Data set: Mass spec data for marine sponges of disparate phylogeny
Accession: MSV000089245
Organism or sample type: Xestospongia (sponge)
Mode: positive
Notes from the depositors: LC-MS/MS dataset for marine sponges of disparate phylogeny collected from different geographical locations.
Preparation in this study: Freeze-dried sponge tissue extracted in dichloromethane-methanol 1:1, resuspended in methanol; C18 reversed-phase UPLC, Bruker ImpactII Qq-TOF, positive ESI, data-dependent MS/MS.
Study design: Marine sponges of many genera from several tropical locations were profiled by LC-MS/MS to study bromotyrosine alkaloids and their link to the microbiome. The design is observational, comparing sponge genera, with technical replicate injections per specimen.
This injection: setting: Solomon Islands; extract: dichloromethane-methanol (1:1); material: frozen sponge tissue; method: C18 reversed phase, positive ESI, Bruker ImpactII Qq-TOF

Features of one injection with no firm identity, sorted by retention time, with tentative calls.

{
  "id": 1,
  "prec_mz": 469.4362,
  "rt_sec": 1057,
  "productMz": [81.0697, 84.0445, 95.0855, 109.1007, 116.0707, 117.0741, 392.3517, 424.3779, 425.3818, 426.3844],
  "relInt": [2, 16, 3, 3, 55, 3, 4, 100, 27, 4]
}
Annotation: Neutral losses: C2H7N to 424.3779. Tentative formulas, best first: C28H57N2O3+, score 0.54. Top candidate: [M+H]+ of C28H56N2O3. Under C28H57N2O3+: assigned ions: 424.3779 C26H50NO3+, 392.3517 C25H46NO2+, 116.0707 C5H10NO2+, 84.0445 C4H6NO+. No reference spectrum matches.

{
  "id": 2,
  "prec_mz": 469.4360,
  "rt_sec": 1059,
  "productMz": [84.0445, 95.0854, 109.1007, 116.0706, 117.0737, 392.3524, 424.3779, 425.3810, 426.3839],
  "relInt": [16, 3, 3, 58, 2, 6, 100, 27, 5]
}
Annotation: Neutral losses: C2H7N to 424.3779. Tentative formulas, best first: C28H57N2O3+, score 0.52. Top candidate: [M+H]+ of C28H56N2O3. Under C28H57N2O3+: assigned ions: 424.3779 C26H50NO3+, 392.3524 C25H46NO2+, 116.0706 C5H10NO2+, 84.0445 C4H6NO+. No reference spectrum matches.

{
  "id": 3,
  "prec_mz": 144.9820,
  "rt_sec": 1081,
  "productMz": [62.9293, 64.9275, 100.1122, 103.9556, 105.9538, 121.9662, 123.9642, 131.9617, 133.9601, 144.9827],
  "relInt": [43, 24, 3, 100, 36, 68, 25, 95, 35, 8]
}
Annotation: Reads as inorganic or metal-containing ion. Estimated probability 0.80.

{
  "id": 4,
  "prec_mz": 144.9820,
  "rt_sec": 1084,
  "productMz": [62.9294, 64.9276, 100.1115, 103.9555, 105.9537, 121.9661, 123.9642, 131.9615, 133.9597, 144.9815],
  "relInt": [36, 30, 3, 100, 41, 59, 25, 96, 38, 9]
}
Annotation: Reads as inorganic or metal-containing ion. Estimated probability 0.80.

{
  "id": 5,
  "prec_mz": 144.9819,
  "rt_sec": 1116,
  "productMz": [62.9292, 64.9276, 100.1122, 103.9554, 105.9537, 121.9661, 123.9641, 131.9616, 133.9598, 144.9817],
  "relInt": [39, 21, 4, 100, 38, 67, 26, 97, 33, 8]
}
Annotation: Reads as inorganic or metal-containing ion. Estimated probability 0.80.

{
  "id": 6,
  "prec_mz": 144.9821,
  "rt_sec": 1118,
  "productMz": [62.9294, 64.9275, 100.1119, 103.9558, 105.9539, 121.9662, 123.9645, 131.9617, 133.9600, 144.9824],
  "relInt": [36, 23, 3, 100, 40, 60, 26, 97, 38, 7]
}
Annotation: Reads as inorganic or metal-containing ion. Estimated probability 0.80.

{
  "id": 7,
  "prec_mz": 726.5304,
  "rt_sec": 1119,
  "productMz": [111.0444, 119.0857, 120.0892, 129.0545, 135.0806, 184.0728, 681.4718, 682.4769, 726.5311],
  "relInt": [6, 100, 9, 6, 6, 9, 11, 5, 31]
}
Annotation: Neutral losses: C2H7N to 681.4718. Low-mass fragments fit 119.0857 C9H11+. No formula scored well. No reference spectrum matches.

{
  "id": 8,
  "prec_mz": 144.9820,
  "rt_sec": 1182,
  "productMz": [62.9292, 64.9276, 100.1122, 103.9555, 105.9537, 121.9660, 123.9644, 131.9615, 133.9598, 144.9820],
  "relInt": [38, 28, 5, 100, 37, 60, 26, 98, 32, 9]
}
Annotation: Reads as inorganic or metal-containing ion. Estimated probability 0.80.

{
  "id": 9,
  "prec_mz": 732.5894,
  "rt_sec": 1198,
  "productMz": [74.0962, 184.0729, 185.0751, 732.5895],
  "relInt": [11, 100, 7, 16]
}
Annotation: Probably PC O-33:1, C41H82NO7P, as [M+H]+. Estimated probability 0.72.
Peak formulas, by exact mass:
74.0962 C4H12N+
184.0729 C5H15NO4P+
732.5895 C41H83NO7P+ precursor

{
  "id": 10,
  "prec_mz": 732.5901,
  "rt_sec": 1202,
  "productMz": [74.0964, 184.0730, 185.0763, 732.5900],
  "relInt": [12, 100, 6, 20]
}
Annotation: Probably PC O-33:1, C41H82NO7P, as [M+H]+. Estimated probability 0.72.
Peak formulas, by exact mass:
74.0964 C4H12N+
184.0730 C5H15NO4P+
732.5900 C41H83NO7P+ precursor

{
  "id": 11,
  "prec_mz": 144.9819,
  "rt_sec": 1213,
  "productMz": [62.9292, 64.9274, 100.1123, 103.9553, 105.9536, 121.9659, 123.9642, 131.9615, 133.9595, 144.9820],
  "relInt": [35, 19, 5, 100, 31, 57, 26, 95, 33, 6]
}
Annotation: Reads as inorganic or metal-containing ion. Estimated probability 0.80.

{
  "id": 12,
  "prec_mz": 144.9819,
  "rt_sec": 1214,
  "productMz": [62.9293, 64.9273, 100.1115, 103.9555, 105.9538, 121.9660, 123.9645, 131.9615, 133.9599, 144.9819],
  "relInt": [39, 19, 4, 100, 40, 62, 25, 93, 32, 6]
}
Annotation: Reads as inorganic or metal-containing ion. Estimated probability 0.80.

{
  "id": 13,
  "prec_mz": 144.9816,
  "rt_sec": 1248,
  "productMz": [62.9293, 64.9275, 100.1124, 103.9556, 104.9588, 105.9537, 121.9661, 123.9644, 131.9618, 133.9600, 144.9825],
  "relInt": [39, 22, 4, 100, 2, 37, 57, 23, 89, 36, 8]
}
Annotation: Reads as inorganic or metal-containing ion. Estimated probability 0.80.

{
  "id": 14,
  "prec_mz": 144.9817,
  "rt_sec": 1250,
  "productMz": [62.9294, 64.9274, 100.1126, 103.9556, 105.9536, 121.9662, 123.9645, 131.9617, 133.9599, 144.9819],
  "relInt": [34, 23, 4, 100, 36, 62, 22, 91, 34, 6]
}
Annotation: Reads as inorganic or metal-containing ion. Estimated probability 0.80.

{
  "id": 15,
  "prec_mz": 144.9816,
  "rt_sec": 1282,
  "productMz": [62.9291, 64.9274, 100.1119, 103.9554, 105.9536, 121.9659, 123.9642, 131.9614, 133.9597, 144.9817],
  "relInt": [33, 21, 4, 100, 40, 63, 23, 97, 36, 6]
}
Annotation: Reads as inorganic or metal-containing ion. Estimated probability 0.80.
